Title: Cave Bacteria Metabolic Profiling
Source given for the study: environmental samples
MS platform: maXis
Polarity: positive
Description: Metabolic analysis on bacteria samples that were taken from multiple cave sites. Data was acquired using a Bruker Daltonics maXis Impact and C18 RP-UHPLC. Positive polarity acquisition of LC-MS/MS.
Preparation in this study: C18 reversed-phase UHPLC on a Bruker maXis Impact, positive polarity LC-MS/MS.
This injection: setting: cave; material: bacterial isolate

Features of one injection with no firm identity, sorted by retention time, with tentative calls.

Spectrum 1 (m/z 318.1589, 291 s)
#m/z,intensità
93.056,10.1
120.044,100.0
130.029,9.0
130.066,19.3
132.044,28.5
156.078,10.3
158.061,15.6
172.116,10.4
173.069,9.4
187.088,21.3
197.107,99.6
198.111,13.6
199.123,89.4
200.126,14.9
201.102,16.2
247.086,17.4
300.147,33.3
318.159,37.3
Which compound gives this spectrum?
Tentative composition C20H20N3O+.
Peak formulas, by exact mass: 318.159 C20H20N3O+ precursor; 300.147 C20H18N3+; 247.086 C16H11N2O+; 201.102 C12H13N2O+; 199.123 C13H15N2+; 197.107 C13H13N2+; 187.088 C11H11N2O+; 158.061 C10H8NO+; 132.044 C8H6NO+; 130.066 C9H8N+; 120.044 C7H6NO+

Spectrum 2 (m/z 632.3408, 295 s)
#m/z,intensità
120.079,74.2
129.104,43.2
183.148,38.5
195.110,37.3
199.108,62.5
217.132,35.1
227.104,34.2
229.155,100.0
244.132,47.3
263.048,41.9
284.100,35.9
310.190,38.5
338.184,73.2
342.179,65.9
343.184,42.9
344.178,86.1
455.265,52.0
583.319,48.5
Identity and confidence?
No confident formula. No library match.

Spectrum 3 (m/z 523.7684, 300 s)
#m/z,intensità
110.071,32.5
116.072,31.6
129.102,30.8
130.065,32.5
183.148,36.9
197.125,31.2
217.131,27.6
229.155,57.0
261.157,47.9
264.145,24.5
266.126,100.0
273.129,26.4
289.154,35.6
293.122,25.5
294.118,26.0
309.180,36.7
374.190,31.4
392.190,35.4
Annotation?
Fragments with one fitting formula: 116.072 C5H10NO2+. No confident formula. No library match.

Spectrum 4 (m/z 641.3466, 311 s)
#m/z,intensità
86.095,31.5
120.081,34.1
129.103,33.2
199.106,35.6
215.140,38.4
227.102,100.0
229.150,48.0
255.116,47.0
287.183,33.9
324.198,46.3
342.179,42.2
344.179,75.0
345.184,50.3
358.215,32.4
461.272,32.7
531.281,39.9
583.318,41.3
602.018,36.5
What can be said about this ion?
Fragments with one fitting formula: 86.095 C5H12N+. No confident formula. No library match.

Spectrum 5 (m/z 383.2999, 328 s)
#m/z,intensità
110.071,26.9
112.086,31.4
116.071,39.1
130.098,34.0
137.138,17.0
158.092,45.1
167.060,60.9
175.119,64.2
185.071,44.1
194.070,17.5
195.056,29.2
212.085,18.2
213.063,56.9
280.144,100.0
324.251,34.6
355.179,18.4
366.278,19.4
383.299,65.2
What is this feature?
Fragments with one fitting formula: 116.071 C5H10NO2+. No confident formula. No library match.

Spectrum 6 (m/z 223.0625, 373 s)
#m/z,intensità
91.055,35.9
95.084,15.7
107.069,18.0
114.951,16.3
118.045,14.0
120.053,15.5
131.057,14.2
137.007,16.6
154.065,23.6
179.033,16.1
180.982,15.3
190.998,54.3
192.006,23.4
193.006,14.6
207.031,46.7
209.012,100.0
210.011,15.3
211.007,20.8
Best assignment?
Fragments with one fitting formula: 107.069 C4H11O3+. No confident formula. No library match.

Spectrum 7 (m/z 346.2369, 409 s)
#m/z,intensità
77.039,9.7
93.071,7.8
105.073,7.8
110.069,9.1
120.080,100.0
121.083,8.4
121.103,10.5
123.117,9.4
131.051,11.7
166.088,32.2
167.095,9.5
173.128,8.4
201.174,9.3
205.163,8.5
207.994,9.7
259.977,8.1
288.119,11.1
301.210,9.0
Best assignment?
Likely formula C21H31NO3 ([M+H]+, ion C21H32NO3+). Likely class: Carboxylic acids and derivatives.
Peak formulas, by exact mass: 166.088 C9H12NO2+; 131.051 C9H7O+; 123.117 C9H15+; 121.103 C9H13+; 120.080 C8H10N+; 93.071 C7H9+; 77.039 C6H5+
